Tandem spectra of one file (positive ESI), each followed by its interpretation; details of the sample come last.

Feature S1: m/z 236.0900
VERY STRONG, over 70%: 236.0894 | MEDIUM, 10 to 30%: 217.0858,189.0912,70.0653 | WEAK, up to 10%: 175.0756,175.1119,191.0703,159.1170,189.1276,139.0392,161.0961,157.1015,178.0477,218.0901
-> Low-mass fragments fit 139.0392 C7H7O3+, 70.0653 C4H8N+. Often a marker: 70.0653 (proline immonium); isomers are possible. Observed at 108 s.

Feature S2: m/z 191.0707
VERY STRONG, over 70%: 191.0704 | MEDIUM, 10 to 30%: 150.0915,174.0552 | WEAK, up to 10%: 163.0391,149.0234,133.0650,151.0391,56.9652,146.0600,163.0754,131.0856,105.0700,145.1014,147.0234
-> Ion formula C11H11O3+; adduct and structure open. Possibly formed in the source. Observed at 114 s.

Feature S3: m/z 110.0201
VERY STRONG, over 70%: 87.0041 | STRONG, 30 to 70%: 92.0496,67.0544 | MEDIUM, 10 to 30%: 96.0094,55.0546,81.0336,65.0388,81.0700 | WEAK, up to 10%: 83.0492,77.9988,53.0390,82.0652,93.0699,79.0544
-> Low-mass fragments fit 65.0388 C5H5+. Observed at 115 s.

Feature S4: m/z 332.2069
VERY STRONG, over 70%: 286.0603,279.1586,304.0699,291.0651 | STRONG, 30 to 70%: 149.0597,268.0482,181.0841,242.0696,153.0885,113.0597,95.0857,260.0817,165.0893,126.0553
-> Best ion formula, uncertain: C16H30NO6+. This scan alone may not settle the call. Observed at 116 s.

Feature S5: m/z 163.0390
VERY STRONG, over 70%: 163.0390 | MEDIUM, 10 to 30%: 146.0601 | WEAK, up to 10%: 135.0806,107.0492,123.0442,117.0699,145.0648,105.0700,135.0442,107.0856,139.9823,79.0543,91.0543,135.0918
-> Best ion formula, uncertain: C9H7O3+. Observed at 116 s.

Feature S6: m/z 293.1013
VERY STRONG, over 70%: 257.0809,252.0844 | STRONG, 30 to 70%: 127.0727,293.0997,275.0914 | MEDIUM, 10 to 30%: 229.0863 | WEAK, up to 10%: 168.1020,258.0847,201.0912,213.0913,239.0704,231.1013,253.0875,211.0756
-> Tentatively Altenuene, COc1cc(O)c2c(c1)C1=CC(O)C(O)CC1(C)OC2=O (C15H16O6, [M+H]+). This scan alone may not settle the call. Observed at 117 s.
Chance of each structure for C15H16O6 [M+H]+: Altenuene, COc1cc(O)c2c(c1)C1=CC(O)C(O)CC1(C)OC2=O 0.54 | not listed 0.46

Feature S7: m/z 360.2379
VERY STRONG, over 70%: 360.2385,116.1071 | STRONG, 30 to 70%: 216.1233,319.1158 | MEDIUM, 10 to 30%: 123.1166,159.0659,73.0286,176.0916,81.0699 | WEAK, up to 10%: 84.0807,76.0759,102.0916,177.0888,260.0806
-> Ion C18H34NO6+, likely [M+H]+ of C18H33NO6; structure open. Observed at 120 s.

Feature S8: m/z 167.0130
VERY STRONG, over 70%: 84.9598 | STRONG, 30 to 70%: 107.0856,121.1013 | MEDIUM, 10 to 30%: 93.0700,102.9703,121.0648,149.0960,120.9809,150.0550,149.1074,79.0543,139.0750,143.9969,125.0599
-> Reads as calcium adduct ion (CaC5H7N2O2+). This scan alone may not settle the call. Observed at 128 s.

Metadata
Sample origin: Alternaria
MS platform: Q Exactive
Method: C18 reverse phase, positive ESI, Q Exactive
Time: 3 weeks
Extract: ethyl acetate
Material: fungal culture extract
Dataset: Chemical and Genetic Fungal Diversity
Keywords: LCMS, ALTERNARIA
